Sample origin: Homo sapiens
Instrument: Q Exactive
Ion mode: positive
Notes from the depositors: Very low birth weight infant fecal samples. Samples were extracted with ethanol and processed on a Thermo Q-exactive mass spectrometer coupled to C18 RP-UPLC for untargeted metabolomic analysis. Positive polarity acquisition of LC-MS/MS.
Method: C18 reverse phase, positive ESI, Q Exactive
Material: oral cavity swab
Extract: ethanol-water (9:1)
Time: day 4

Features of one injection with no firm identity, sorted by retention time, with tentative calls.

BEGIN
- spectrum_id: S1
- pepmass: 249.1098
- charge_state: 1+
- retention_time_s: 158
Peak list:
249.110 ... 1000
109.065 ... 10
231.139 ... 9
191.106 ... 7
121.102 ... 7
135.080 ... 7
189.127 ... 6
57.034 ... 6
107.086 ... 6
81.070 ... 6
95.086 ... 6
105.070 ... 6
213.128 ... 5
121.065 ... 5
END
Ion formula probably C12H18NaO4+.
Annotated peaks: 249.110 precursor; 191.106 C12H15O2+ (H3NaO2 lost); 135.080 C9H11O+; 121.065 C8H9O+; 109.065 C7H9O+; 107.086 C8H11+; 105.070 C8H9+; 95.086 C7H11+; 81.070 C6H9+; 57.034 C3H5O+

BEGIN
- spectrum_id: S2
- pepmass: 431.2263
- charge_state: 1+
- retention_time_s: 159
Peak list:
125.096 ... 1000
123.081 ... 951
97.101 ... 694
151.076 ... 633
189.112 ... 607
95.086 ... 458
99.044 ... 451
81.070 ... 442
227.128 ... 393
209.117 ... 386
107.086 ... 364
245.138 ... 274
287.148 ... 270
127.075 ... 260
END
Ion formula probably C21H35O9+.
Annotated peaks: 287.148 C14H23O6+; 245.138 C12H21O5+; 227.128 C12H19O4+; 209.117 C12H17O3+; 189.112 C9H17O4+; 151.076 C9H11O2+; 127.075 C7H11O2+; 107.086 C8H11+; 99.044 C5H7O2+; 97.101 C7H13+; 95.086 C7H11+; 81.070 C6H9+

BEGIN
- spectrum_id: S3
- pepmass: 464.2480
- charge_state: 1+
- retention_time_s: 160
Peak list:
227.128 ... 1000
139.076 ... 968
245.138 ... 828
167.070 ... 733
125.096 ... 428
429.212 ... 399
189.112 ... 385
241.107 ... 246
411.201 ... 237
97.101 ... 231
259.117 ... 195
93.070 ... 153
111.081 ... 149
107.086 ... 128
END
Ion formula probably C21H38NO10+.
Annotated peaks: 429.212 C21H33O9+ (H2O + NH3 lost); 411.201 C21H31O8+ (2 H2O + NH3 lost); 259.117 C12H19O6+; 245.138 C12H21O5+; 241.107 C12H17O5+; 227.128 C12H19O4+; 189.112 C9H17O4+; 167.070 C9H11O3+; 139.076 C8H11O2+; 111.081 C7H11O+; 107.086 C8H11+; 97.101 C7H13+; 93.070 C7H9+

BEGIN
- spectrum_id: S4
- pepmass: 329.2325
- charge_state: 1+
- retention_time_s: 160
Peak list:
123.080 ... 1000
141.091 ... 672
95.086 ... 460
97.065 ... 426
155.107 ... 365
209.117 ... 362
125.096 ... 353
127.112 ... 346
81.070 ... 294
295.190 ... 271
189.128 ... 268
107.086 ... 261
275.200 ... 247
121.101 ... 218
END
C18H33O5+; most likely C18H32O5 as [M+H]+. No structure assigned.
Annotated peaks: 295.190 C17H27O4+ (CH6O lost); 275.200 C18H27O2+ (3 H2O lost); 155.107 C9H15O2+; 141.091 C8H13O2+; 127.112 C8H15O+; 107.086 C8H11+; 97.065 C6H9O+; 95.086 C7H11+; 81.070 C6H9+

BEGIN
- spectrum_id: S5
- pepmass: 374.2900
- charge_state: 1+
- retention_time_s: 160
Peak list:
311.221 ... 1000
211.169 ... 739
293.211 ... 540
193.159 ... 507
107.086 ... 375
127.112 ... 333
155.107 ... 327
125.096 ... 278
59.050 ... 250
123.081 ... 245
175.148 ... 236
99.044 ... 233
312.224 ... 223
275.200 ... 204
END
Ion formula C20H40NO5+; adduct and structure open. This scan alone may not settle the call.
Annotated peaks: 311.221 C18H31O4+ (C2H9NO lost); 293.211 C18H29O3+ (C2H11NO2 lost); 275.200 C18H27O2+ (C2H13NO3 lost); 211.169 C13H23O2+; 193.159 C13H21O+; 175.148 C13H19+; 155.107 C9H15O2+; 127.112 C8H15O+; 107.086 C8H11+; 99.044 C5H7O2+; 59.050 C3H7O+

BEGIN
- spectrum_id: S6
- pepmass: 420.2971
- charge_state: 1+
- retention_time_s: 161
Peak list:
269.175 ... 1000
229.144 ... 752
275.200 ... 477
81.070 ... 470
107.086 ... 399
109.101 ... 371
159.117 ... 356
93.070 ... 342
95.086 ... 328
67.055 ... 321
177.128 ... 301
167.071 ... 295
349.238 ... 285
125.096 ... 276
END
C21H42NO7+; most likely C21H38O7 as [M+NH4]+. No structure assigned.
Annotated peaks: 349.238 C21H33O4+ (H9NO3 lost); 275.200 C18H27O2+; 229.144 C12H21O4+; 177.128 C12H17O+; 167.071 C9H11O3+; 159.117 C12H15+; 109.101 C8H13+; 107.086 C8H11+; 95.086 C7H11+; 93.070 C7H9+; 81.070 C6H9+; 67.055 C5H7+

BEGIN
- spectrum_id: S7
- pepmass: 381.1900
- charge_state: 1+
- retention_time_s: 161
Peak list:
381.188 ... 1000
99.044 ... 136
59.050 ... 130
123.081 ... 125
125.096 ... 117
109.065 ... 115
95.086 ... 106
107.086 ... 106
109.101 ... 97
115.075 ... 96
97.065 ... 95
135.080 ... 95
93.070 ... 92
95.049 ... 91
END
Ion formula probably C18H30NaO7+. This ion alone may not settle the call.
Annotated peaks: 381.188 precursor; 135.080 C9H11O+; 115.075 C6H11O2+; 109.101 C8H13+; 109.065 C7H9O+; 107.086 C8H11+; 99.044 C5H7O2+; 97.065 C6H9O+; 95.086 C7H11+; 95.049 C6H7O+; 93.070 C7H9+; 59.050 C3H7O+

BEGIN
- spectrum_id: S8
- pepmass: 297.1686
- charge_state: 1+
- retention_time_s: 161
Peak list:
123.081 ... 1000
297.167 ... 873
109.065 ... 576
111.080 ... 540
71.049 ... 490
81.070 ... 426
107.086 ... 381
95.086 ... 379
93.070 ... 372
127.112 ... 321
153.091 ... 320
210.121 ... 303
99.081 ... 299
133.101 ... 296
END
Formula candidates: C16H25O5+ 0.87. If C16H25O5+: main product ions: 153.091 C9H13O2+, 133.101 C10H13+, 127.112 C8H15O+, 111.080 C7H11O+, 109.065 C7H9O+, 107.086 C8H11+, 99.081 C6H11O+, 95.086 C7H11+, 93.070 C7H9+, 81.070 C6H9+, 71.049 C4H7O+. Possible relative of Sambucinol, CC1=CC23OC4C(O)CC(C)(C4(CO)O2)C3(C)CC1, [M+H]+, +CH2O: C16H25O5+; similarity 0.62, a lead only.

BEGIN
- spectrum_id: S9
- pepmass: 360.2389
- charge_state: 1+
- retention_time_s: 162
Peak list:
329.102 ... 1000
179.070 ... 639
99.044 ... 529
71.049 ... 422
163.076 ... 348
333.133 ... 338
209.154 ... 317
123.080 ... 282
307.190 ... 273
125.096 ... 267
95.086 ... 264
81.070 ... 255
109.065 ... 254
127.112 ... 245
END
C18H34NO6+; most likely C18H30O6 as [M+NH4]+. No structure assigned.
Annotated peaks: 307.190 C18H27O4+ (2 H2O + NH3 lost); 209.154 C13H21O2+; 179.070 C10H11O3+; 163.076 C10H11O2+; 127.112 C8H15O+; 109.065 C7H9O+; 99.044 C5H7O2+; 95.086 C7H11+; 81.070 C6H9+; 71.049 C4H7O+

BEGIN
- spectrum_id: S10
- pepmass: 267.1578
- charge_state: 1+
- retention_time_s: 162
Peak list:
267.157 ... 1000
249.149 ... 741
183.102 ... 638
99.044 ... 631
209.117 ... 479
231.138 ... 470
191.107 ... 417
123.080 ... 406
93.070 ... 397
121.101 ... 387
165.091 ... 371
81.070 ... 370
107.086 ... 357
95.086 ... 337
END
Mass differences fit H2O to 249.149. Formula candidates: C15H23O4+ 0.89. If C15H23O4+: fragments: 249.149 C15H21O3+, 231.138 C15H19O2+, 209.117 C12H17O3+, 191.107 C12H15O2+, 183.102 C10H15O3+, 165.091 C10H13O2+, 107.086 C8H11+, 99.044 C5H7O2+, 95.086 C7H11+, 93.070 C7H9+, 81.070 C6H9+. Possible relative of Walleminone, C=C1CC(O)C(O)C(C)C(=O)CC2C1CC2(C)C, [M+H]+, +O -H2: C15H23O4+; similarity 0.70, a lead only.

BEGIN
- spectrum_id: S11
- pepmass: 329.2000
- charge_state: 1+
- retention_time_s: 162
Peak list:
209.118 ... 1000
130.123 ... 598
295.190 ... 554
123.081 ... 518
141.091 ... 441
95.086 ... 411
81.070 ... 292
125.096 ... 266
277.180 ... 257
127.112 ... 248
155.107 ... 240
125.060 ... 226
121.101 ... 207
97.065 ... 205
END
Fragments with one fitting formula: 141.091 C8H13O2+, 130.123 C7H16NO+, 127.112 C8H15O+, 125.060 C7H9O2+, 97.065 C6H9O+, 95.086 C7H11+, 81.070 C6H9+.

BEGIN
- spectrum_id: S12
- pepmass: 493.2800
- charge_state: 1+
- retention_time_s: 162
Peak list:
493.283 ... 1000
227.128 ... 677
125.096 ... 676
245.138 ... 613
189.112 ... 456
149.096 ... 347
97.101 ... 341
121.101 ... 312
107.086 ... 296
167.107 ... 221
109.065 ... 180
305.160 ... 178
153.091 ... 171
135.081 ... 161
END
Ion formula probably C27H41O8+. This scan alone may not settle the call.
Annotated peaks: 493.283 precursor; 305.160 C14H25O7+; 245.138 C12H21O5+; 227.128 C12H19O4+; 189.112 C9H17O4+; 167.107 C10H15O2+; 153.091 C9H13O2+; 149.096 C10H13O+; 135.081 C9H11O+; 109.065 C7H9O+; 107.086 C8H11+; 97.101 C7H13+

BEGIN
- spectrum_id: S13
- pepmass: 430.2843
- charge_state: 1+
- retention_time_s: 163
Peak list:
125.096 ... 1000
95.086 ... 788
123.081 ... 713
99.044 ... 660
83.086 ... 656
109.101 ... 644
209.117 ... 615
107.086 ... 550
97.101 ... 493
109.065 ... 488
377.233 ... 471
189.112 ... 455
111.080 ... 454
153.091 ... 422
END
Fragments with one fitting formula: 111.080 C7H11O+, 109.101 C8H13+, 109.065 C7H9O+, 107.086 C8H11+, 99.044 C5H7O2+, 97.101 C7H13+, 95.086 C7H11+, 83.086 C6H11+.

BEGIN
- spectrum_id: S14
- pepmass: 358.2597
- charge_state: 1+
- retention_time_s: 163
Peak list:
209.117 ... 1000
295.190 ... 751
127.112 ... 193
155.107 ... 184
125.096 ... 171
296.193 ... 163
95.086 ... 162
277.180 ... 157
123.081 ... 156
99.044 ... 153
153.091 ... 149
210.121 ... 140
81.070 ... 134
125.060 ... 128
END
Ion formula probably C19H36NO5+.
Annotated peaks: 295.190 C17H27O4+ (C2H9NO lost); 277.180 C17H25O3+ (C2H11NO2 lost); 155.107 C9H15O2+; 153.091 C9H13O2+; 127.112 C8H15O+; 125.060 C7H9O2+; 99.044 C5H7O2+; 95.086 C7H11+; 81.070 C6H9+

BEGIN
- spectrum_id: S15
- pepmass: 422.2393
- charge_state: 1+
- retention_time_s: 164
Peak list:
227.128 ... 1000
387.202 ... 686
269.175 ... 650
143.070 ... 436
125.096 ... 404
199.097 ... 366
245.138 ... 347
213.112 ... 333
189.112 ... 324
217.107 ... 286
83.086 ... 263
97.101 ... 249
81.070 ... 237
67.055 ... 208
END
Ion formula probably C19H36NO9+.
Annotated peaks: 387.202 C19H31O8+ (H2O + NH3 lost); 269.175 C15H25O4+; 245.138 C12H21O5+; 227.128 C12H19O4+; 217.107 C10H17O5+; 213.112 C11H17O4+; 199.097 C10H15O4+; 189.112 C9H17O4+; 143.070 C7H11O3+; 97.101 C7H13+; 83.086 C6H11+; 81.070 C6H9+; 67.055 C5H7+

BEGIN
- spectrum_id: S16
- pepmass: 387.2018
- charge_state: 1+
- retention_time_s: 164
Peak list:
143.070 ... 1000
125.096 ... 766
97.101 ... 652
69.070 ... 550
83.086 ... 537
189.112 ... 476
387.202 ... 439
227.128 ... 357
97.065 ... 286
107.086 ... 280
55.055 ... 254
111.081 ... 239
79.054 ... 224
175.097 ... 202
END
C19H31O8+; most likely C19H30O8 as [M+H]+. No structure assigned.
Annotated peaks: 387.202 precursor; 227.128 C12H19O4+; 189.112 C9H17O4+; 175.097 C8H15O4+; 143.070 C7H11O3+; 111.081 C7H11O+; 107.086 C8H11+; 97.101 C7H13+; 97.065 C6H9O+; 83.086 C6H11+; 79.054 C6H7+; 69.070 C5H9+; 55.055 C4H7+

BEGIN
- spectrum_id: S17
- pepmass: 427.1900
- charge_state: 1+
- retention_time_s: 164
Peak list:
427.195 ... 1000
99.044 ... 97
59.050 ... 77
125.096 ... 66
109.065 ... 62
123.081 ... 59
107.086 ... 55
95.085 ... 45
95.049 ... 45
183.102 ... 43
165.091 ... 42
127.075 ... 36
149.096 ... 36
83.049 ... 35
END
Formula candidates: C28H27O4+ 0.75. If C28H27O4+: fragment formulas: 183.102 C10H15O3+, 165.091 C10H13O2+, 149.096 C10H13O+, 127.075 C7H11O2+, 109.065 C7H9O+, 107.086 C8H11+, 99.044 C5H7O2+, 95.085 C7H11+, 95.049 C6H7O+, 83.049 C5H7O+, 59.050 C3H7O+.

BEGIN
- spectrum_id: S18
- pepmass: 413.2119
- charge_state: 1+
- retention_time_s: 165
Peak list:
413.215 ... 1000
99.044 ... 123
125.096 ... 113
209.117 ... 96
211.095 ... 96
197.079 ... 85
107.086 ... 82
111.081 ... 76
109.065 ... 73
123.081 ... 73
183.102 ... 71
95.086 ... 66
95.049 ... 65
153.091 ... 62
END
Tentatively Hexa(methoxymethyl)melamine, COCN(COC)c1nc(N(COC)COC)nc(N(COC)COC)n1 (C15H30N6O6, [M+Na]+). This ion alone may not settle the call.
Annotated peaks: 413.215 precursor; 183.102 C10H15O3+; 153.091 C9H13O2+; 111.081 C7H11O+; 109.065 C7H9O+; 107.086 C8H11+; 99.044 C5H7O2+; 95.086 C7H11+; 95.049 C6H7O+

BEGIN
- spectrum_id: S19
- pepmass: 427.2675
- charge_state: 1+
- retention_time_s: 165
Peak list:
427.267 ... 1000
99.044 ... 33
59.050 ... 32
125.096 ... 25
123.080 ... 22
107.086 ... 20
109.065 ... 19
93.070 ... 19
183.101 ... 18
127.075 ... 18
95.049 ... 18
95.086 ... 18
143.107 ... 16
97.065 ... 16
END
Ion formula probably C21H40NaO7+. This ion alone may not settle the call.
Annotated peaks: 427.267 precursor; 183.101 C10H15O3+; 143.107 C8H15O2+; 127.075 C7H11O2+; 109.065 C7H9O+; 107.086 C8H11+; 99.044 C5H7O2+; 97.065 C6H9O+; 95.086 C7H11+; 95.049 C6H7O+; 93.070 C7H9+; 59.050 C3H7O+

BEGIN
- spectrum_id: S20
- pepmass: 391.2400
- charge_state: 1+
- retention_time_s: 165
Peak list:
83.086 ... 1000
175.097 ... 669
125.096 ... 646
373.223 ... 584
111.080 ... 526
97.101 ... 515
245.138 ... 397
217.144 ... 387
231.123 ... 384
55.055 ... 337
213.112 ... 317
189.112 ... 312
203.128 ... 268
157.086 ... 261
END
Fragments with one fitting formula: 157.086 C8H13O3+, 111.080 C7H11O+, 97.101 C7H13+, 83.086 C6H11+, 55.055 C4H7+.

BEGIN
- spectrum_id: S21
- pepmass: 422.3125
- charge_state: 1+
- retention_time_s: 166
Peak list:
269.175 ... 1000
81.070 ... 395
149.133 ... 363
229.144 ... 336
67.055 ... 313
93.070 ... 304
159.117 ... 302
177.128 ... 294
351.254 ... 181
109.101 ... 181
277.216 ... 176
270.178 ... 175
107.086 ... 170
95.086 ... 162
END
Ion formula C21H44NO7+; adduct and structure open. Likely class: Fatty Acyls.
Annotated peaks: 351.254 C21H35O4+ (H9NO3 lost); 277.216 C18H29O2+; 229.144 C12H21O4+; 177.128 C12H17O+; 159.117 C12H15+; 149.133 C11H17+; 109.101 C8H13+; 107.086 C8H11+; 95.086 C7H11+; 93.070 C7H9+; 81.070 C6H9+; 67.055 C5H7+

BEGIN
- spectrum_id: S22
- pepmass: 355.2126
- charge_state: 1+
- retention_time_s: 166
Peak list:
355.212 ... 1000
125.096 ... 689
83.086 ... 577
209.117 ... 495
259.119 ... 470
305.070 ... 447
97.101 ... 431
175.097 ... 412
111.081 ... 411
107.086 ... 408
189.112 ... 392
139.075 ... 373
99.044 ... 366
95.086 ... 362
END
Ion formula probably C19H31O6+.
Annotated peaks: 355.212 precursor; 259.119 C12H19O6+ (C7H12 lost); 209.117 C12H17O3+; 189.112 C9H17O4+; 175.097 C8H15O4+; 139.075 C8H11O2+; 111.081 C7H11O+; 107.086 C8H11+; 99.044 C5H7O2+; 97.101 C7H13+; 95.086 C7H11+; 83.086 C6H11+

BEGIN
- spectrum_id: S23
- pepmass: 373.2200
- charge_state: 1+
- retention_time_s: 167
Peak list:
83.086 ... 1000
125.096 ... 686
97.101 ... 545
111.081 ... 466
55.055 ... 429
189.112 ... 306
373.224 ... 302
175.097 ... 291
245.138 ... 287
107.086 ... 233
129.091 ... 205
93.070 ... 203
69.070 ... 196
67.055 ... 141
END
C19H33O7+; most likely C19H32O7 as [M+H]+. No structure assigned.
Annotated peaks: 373.224 precursor; 245.138 C12H21O5+; 189.112 C9H17O4+; 175.097 C8H15O4+; 129.091 C7H13O2+; 111.081 C7H11O+; 107.086 C8H11+; 97.101 C7H13+; 93.070 C7H9+; 83.086 C6H11+; 69.070 C5H9+; 67.055 C5H7+; 55.055 C4H7+

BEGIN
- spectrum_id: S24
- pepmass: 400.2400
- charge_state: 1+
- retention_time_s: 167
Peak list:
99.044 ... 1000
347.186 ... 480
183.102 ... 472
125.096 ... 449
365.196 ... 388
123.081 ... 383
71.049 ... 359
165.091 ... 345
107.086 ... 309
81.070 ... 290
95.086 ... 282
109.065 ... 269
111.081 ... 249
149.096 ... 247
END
Fragments with one fitting formula: 149.096 C10H13O+, 111.081 C7H11O+, 109.065 C7H9O+, 107.086 C8H11+, 99.044 C5H7O2+, 95.086 C7H11+, 81.070 C6H9+, 71.049 C4H7O+.

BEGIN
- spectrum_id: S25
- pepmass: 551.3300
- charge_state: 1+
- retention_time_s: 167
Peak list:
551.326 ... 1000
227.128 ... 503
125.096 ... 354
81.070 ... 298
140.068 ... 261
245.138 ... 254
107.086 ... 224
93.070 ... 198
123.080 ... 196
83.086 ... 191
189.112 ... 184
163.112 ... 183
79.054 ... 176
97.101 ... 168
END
Fragments with one fitting formula: 163.112 C11H15O+, 107.086 C8H11+, 97.101 C7H13+, 93.070 C7H9+, 83.086 C6H11+, 81.070 C6H9+, 79.054 C6H7+.

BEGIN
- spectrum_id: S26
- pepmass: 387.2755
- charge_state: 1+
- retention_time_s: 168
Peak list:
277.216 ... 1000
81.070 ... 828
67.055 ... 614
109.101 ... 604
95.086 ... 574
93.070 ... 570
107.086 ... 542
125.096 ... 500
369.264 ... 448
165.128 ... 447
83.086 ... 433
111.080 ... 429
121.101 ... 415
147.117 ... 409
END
C21H39O6+; most likely C21H38O6 as [M+H]+. No structure assigned.
Annotated peaks: 369.264 C21H37O5+ (H2O lost); 277.216 C18H29O2+; 165.128 C11H17O+; 147.117 C11H15+; 111.080 C7H11O+; 109.101 C8H13+; 107.086 C8H11+; 95.086 C7H11+; 93.070 C7H9+; 83.086 C6H11+; 81.070 C6H9+; 67.055 C5H7+

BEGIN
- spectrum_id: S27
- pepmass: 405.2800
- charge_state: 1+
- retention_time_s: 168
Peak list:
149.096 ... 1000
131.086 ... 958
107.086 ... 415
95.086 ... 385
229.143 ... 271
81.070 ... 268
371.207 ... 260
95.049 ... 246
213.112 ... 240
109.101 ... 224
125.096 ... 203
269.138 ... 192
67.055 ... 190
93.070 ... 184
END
Ion formula probably C16H41N2O9+. This ion alone may not settle the call.
Annotated peaks: 213.112 C11H17O4+; 149.096 C10H13O+; 131.086 C10H11+; 109.101 C8H13+; 107.086 C8H11+; 95.086 C7H11+; 95.049 C6H7O+; 93.070 C7H9+; 81.070 C6H9+; 67.055 C5H7+

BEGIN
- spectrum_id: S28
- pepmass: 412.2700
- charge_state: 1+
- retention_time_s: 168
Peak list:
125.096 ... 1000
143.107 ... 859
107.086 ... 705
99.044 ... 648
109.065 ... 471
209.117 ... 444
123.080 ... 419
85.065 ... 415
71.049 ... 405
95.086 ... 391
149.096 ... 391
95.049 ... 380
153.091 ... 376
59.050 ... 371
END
Ion formula probably C22H38NO6+. This ion alone may not settle the call.
Annotated peaks: 209.117 C12H17O3+; 153.091 C9H13O2+; 149.096 C10H13O+; 143.107 C8H15O2+; 109.065 C7H9O+; 107.086 C8H11+; 99.044 C5H7O2+; 95.086 C7H11+; 95.049 C6H7O+; 85.065 C5H9O+; 71.049 C4H7O+; 59.050 C3H7O+

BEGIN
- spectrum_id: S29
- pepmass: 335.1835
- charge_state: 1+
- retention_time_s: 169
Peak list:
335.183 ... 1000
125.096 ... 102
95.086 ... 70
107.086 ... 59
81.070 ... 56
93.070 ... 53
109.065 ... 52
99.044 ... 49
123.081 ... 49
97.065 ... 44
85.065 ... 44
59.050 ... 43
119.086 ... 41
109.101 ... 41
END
Ion formula probably C17H28NaO5+. This scan alone may not settle the call.
Annotated peaks: 335.183 precursor; 119.086 C9H11+; 109.101 C8H13+; 109.065 C7H9O+; 107.086 C8H11+; 99.044 C5H7O2+; 97.065 C6H9O+; 95.086 C7H11+; 93.070 C7H9+; 85.065 C5H9O+; 81.070 C6H9+; 59.050 C3H7O+
Candidates for C17H28O5 [M+Na]+, with the chance of each: Arteether, CCOC1OC2OC3(C)CCC4C(C)CCC(C1C)C24OO3: 0.07; C=CCC1(C)C2OC(C)(C)OC2OC1(C)C1COC(C)(C)O1: 0.05; not listed: 0.88
